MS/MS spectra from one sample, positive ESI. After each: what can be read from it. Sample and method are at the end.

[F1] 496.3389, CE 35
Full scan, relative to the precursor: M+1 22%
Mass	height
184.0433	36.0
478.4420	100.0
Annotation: Tentative composition C24H51NO7P+. Some main peaks are unassigned, so the spectrum may be mixed. It comes off at 89.8 min.

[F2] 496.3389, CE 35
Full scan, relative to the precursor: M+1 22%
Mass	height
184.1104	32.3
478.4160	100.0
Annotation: Tentative composition C24H51NO7P+. A better scan would help confirm this. Some main peaks are unassigned, so the spectrum may be mixed. It comes off at 89.7 min.

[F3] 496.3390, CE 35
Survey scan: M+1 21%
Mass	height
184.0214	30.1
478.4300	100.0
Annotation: Tentative composition C24H51NO7P+. A better scan would help confirm this. Some main peaks are unassigned, so the spectrum may be mixed. It comes off at 89.8 min.

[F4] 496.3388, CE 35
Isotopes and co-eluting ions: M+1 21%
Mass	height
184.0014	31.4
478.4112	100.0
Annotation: Tentative composition C24H51NO7P+. A better scan would help confirm this. Some main peaks are unassigned, so the spectrum may be mixed. It comes off at 89.7 min.

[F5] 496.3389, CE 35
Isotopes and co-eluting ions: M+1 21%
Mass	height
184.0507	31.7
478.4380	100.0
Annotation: Tentative composition C24H51NO7P+. A better scan would help confirm this. Some main peaks are unassigned, so the spectrum may be mixed. It comes off at 89.7 min.

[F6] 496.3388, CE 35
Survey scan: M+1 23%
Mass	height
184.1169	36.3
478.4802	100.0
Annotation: Tentative composition C24H51NO7P+. A better scan would help confirm this. Some main peaks are unassigned, so the spectrum may be mixed. It comes off at 89.6 min.

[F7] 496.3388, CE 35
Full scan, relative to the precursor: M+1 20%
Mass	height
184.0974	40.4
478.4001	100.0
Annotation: Tentative composition C24H51NO7P+. A better scan would help confirm this. Some main peaks are unassigned, so the spectrum may be mixed. It comes off at 89.6 min.

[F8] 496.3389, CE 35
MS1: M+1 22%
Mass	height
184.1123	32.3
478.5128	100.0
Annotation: Tentative composition C24H51NO7P+. A better scan would help confirm this. Some main peaks are unassigned, so the spectrum may be mixed. It comes off at 89.7 min.

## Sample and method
Listed for the study as a whole: Petroselinum crispum, blank sample
Mass spectrometer: LTQ-FT (Thermo Fisher Scientific)
This injection: cultivar: Paramount; treatment: cultivation shelf grown; organism: Petroselinum crispum; tissue: shoot
Dataset: LC-MS analysis of parsley
